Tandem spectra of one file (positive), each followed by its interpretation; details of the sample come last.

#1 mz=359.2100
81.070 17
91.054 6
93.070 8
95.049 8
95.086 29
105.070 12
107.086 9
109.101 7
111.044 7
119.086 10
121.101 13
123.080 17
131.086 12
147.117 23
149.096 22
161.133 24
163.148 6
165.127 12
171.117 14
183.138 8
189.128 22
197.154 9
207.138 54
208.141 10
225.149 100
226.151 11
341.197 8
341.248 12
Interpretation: Tentative composition C18H31O7+. (p = 0.54). Retention time: 3.4 min.
Peak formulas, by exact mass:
341.197 = C18H29O6+ loss of H2O
225.149 = C13H21O3+
207.138 = C13H19O2+
197.154 = C12H21O2+
189.128 = C13H17O+
183.138 = C11H19O2+
171.117 = C13H15+
165.127 = C11H17O+
163.148 = C12H19+
161.133 = C12H17+
149.096 = C10H13O+
147.117 = C11H15+
131.086 = C10H11+
123.080 = C8H11O+
121.101 = C9H13+
119.086 = C9H11+
111.044 = C6H7O2+
109.101 = C8H13+
107.086 = C8H11+
105.070 = C8H9+
95.086 = C7H11+
95.049 = C6H7O+
93.070 = C7H9+
91.054 = C7H7+
81.070 = C6H9+

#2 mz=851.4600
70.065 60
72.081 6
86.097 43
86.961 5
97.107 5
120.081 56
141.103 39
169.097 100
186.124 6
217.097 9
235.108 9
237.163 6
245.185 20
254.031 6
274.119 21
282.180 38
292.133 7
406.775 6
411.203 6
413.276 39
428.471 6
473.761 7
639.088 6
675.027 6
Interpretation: Likely formula C43H62N8O10 ([M+H]+, ion C43H63N8O10+). (p = 0.86). Retention time: 3.4 min.
Peak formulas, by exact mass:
282.180 = C14H24N3O3+
274.119 = C14H16N3O3+
237.163 = C18H21+
235.108 = C12H15N2O3+
217.097 = C12H13N2O2+
186.124 = C8H16N3O2+
169.097 = C8H13N2O2+
141.103 = C7H13N2O+
120.081 = C8H10N+
86.097 = C5H12N+
72.081 = C4H10N+
70.065 = C4H8N+
Ranked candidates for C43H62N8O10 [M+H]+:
CC(C)CC(NC(=O)C(CC(C)C)NC(=O)C(C)NC(=O)C1CCCN1C(=O)C(Cc1ccccc1)NC(=O)CNC(=O)C(CO)NC(=O)C(N)Cc1ccccc1)C(=O)O (in silico): 0.10
other: 0.90

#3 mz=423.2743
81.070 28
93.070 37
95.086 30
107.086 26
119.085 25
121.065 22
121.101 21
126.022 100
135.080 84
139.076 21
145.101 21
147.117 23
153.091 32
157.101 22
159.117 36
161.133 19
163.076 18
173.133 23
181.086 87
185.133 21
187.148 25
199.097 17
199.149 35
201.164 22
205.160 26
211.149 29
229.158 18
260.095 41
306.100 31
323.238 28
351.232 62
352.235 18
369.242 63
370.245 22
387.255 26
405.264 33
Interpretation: Likely formula C24H38O6 ([M+H]+, ion C24H39O6+). A better scan would help confirm this. (p = 0.86). Retention time: 3.3 min.
Peak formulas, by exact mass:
405.264 = C24H37O5+ loss of H2O
387.255 = C24H35O4+ loss of 2 H2O
369.242 = C24H33O3+ loss of 3 H2O
351.232 = C24H31O2+ loss of H8O4
323.238 = C23H31O+
229.158 = C16H21O+
211.149 = C16H19+
205.160 = C14H21O+
201.164 = C15H21+
199.149 = C15H19+
199.097 = C10H15O4+
187.148 = C14H19+
185.133 = C14H17+
181.086 = C10H13O3+
173.133 = C13H17+
163.076 = C10H11O2+
161.133 = C12H17+
159.117 = C12H15+
157.101 = C12H13+
153.091 = C9H13O2+
147.117 = C11H15+
145.101 = C11H13+
139.076 = C8H11O2+
135.080 = C9H11O+
121.101 = C9H13+
121.065 = C8H9O+
119.085 = C9H11+
107.086 = C8H11+
95.086 = C7H11+
93.070 = C7H9+
81.070 = C6H9+

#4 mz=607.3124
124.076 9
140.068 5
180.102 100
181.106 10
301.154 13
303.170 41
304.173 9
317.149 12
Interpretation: Likely formula C33H42N4O7 ([M+H]+, ion C33H43N4O7+). Class: Tetrapyrroles and derivatives. (p = 0.89). Retention time: 3.5 min.
Peak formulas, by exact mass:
317.149 = C17H21N2O4+
303.170 = C17H23N2O3+
301.154 = C17H21N2O3+
180.102 = C10H14NO2+
124.076 = C7H10NO+

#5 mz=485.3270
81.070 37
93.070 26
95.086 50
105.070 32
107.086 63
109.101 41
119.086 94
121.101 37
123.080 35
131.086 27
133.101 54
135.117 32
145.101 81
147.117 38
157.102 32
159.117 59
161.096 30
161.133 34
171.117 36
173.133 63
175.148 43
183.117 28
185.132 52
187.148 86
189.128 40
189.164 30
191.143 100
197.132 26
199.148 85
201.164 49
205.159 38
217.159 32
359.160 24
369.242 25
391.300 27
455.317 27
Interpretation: Losses from the precursor: CH2O to 455.317. Small ions: 173.133 C13H17+, 171.117 C13H15+, 161.133 C12H17+, 159.117 C12H15+, 157.102 C12H13+, 145.101 C11H13+, 135.117 C10H15+, 133.101 C10H13+, 131.086 C10H11+, 121.101 C9H13+, 119.086 C9H11+, 109.101 C8H13+, 107.086 C8H11+, 105.070 C8H9+, 95.086 C7H11+, 93.070 C7H9+, 81.070 C6H9+. Retention time: 3.4 min.

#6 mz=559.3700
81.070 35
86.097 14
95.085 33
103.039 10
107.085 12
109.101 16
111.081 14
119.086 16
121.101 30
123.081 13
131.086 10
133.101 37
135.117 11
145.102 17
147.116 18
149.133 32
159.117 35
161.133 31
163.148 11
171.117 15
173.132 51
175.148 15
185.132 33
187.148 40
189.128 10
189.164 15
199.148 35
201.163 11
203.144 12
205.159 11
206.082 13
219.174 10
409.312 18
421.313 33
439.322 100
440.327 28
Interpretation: Small ions: 173.132 C13H17+, 163.148 C12H19+, 161.133 C12H17+, 159.117 C12H15+, 149.133 C11H17+, 145.102 C11H13+, 135.117 C10H15+, 133.101 C10H13+, 131.086 C10H11+, 119.086 C9H11+, 109.101 C8H13+, 107.085 C8H11+, 103.039 C4H7O3+, 95.085 C7H11+, 86.097 C5H12N+, 81.070 C6H9+. Retention time: 3.4 min.

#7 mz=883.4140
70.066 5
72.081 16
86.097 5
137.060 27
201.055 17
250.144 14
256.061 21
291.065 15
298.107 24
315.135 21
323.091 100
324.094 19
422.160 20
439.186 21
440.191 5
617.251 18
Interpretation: Small ions: 72.081 C4H10N+, 70.066 C4H8N+. Retention time: 3.4 min.

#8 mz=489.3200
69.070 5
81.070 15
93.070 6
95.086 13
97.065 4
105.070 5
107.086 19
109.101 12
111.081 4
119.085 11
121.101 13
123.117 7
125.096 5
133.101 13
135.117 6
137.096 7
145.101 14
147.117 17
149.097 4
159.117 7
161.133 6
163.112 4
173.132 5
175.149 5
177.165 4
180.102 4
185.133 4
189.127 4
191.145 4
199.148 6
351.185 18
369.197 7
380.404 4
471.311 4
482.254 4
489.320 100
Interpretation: Losses from the precursor: H2O to 471.311. Small ions: 161.133 C12H17+, 159.117 C12H15+, 147.117 C11H15+, 145.101 C11H13+, 135.117 C10H15+, 133.101 C10H13+, 123.117 C9H15+, 121.101 C9H13+, 109.101 C8H13+, 107.086 C8H11+, 105.070 C8H9+, 95.086 C7H11+, 93.070 C7H9+, 81.070 C6H9+, 69.070 C5H9+. Retention time: 3.5 min.

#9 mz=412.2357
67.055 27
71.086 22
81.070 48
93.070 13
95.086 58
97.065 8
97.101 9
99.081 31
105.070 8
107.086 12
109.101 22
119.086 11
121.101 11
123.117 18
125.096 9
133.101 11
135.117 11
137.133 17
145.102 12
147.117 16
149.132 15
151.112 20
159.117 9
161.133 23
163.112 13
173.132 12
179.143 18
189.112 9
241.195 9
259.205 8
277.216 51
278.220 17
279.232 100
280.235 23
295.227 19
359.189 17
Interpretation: Likely formula C18H34O7S ([M+NH4]+, ion C18H38NO7S+). (p = 0.84). Retention time: 3.3 min.
Peak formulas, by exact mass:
359.189 = C18H31O5S+ loss of 2 H2O + NH3
189.112 = C9H17O4+
179.143 = C12H19O+
173.132 = C13H17+
163.112 = C11H15O+
161.133 = C12H17+
159.117 = C12H15+
151.112 = C10H15O+
149.132 = C11H17+
147.117 = C11H15+
145.102 = C11H13+
137.133 = C10H17+
135.117 = C10H15+
133.101 = C10H13+
125.096 = C8H13O+
123.117 = C9H15+
121.101 = C9H13+
119.086 = C9H11+
109.101 = C8H13+
107.086 = C8H11+
105.070 = C8H9+
99.081 = C6H11O+
97.101 = C7H13+
97.065 = C6H9O+
95.086 = C7H11+
93.070 = C7H9+
81.070 = C6H9+
71.086 = C5H11+
67.055 = C5H7+

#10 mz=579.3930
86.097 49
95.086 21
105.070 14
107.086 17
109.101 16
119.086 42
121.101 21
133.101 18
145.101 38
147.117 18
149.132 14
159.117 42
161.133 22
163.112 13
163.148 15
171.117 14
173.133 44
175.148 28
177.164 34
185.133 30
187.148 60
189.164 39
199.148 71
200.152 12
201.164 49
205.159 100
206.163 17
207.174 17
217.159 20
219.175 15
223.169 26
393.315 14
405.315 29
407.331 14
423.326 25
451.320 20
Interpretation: Small ions: 173.133 C13H17+, 171.117 C13H15+, 163.148 C12H19+, 161.133 C12H17+, 159.117 C12H15+, 149.132 C11H17+, 147.117 C11H15+, 145.101 C11H13+, 133.101 C10H13+, 121.101 C9H13+, 119.086 C9H11+, 109.101 C8H13+, 107.086 C8H11+, 105.070 C8H9+, 95.086 C7H11+, 86.097 C5H12N+. Commonly read as 86.097 (leucine or isoleucine immonium), though other structures fit. Retention time: 3.3 min.

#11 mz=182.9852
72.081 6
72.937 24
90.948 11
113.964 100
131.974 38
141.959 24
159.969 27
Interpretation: Likely inorganic or metal-containing ion. (p = 0.80). Retention time: 3.5 min.

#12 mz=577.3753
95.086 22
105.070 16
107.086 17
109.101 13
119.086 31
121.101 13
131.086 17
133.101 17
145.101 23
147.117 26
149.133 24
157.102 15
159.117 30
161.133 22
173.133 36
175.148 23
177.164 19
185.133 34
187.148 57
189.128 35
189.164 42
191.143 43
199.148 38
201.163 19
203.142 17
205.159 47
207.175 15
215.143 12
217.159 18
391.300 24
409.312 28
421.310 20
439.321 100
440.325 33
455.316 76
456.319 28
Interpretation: Small ions: 173.133 C13H17+, 161.133 C12H17+, 159.117 C12H15+, 157.102 C12H13+, 149.133 C11H17+, 147.117 C11H15+, 145.101 C11H13+, 133.101 C10H13+, 131.086 C10H11+, 121.101 C9H13+, 119.086 C9H11+, 109.101 C8H13+, 107.086 C8H11+, 105.070 C8H9+, 95.086 C7H11+. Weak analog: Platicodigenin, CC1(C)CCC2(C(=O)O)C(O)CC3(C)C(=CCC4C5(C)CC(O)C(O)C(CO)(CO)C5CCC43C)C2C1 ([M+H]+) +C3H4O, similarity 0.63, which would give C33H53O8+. Retention time: 3.4 min.

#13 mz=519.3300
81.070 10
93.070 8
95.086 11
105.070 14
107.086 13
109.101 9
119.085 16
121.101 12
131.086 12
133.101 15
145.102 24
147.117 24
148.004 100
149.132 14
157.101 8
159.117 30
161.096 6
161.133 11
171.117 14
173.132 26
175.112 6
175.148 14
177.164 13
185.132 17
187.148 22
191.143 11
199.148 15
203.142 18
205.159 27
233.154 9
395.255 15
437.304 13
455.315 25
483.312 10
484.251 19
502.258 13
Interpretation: Tentative composition C30H47O7+. (p = 0.61). Retention time: 3.3 min.
Peak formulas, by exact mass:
483.312 = C30H43O5+ loss of 2 H2O
455.315 = C29H43O4+ loss of CH2O2 + H2O
437.304 = C29H41O3+ loss of CH6O4
233.154 = C15H21O2+
205.159 = C14H21O+
203.142 = C14H19O+
199.148 = C15H19+
191.143 = C13H19O+
187.148 = C14H19+
185.132 = C14H17+
177.164 = C13H21+
175.148 = C13H19+
175.112 = C12H15O+
173.132 = C13H17+
171.117 = C13H15+
161.133 = C12H17+
161.096 = C11H13O+
159.117 = C12H15+
157.101 = C12H13+
149.132 = C11H17+
147.117 = C11H15+
145.102 = C11H13+
133.101 = C10H13+
131.086 = C10H11+
121.101 = C9H13+
119.085 = C9H11+
109.101 = C8H13+
107.086 = C8H11+
105.070 = C8H9+
95.086 = C7H11+
93.070 = C7H9+
81.070 = C6H9+

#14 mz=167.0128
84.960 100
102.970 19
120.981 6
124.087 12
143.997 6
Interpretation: Likely inorganic or metal-containing ion. (p = 0.80). Retention time: 3.5 min.

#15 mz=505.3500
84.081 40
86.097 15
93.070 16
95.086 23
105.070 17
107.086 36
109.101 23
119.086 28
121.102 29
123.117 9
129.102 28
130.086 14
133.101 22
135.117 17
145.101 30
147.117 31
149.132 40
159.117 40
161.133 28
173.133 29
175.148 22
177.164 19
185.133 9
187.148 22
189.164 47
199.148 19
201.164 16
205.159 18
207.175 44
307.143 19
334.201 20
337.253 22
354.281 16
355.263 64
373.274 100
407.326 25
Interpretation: Small ions: 173.133 C13H17+, 161.133 C12H17+, 159.117 C12H15+, 149.132 C11H17+, 147.117 C11H15+, 145.101 C11H13+, 135.117 C10H15+, 133.101 C10H13+, 123.117 C9H15+, 121.102 C9H13+, 119.086 C9H11+, 109.101 C8H13+, 107.086 C8H11+, 105.070 C8H9+, 95.086 C7H11+, 93.070 C7H9+, 86.097 C5H12N+, 84.081 C5H10N+. Commonly read as 86.097 (leucine or isoleucine immonium), 84.081 (lysine or pipecolate immonium), though other structures fit. Retention time: 3.4 min.

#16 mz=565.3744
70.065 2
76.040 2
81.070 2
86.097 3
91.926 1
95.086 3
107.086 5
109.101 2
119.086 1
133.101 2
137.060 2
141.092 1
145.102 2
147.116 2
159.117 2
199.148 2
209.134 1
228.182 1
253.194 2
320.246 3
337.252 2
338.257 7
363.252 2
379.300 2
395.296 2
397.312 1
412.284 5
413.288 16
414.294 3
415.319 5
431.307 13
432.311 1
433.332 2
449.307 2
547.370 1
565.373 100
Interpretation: Losses from the precursor: C5H8O4 to 433.332. Small ions: 159.117 C12H15+, 145.102 C11H13+, 133.101 C10H13+, 119.086 C9H11+, 109.101 C8H13+, 107.086 C8H11+, 95.086 C7H11+, 86.097 C5H12N+, 81.070 C6H9+, 76.040 C2H6NO2+, 70.065 C4H8N+. Commonly read as 86.097 (leucine or isoleucine immonium), though other structures fit. Retention time: 3.4 min.

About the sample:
Sample origin: Mus musculus
MS platform: Q Exactive
Preparation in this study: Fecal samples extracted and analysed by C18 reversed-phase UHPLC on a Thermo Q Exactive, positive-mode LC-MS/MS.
This injection: strain: C57BL/6N; method: C18 RP UHPLC, Q Exactive, positive mode; material: feces; time: before sleep disruption; latitude and longitude as deposited: 42.06 N, 87.67 W; treatment: sleep disruption; medium: high-fat diet
Dataset: ONR MouseStudy
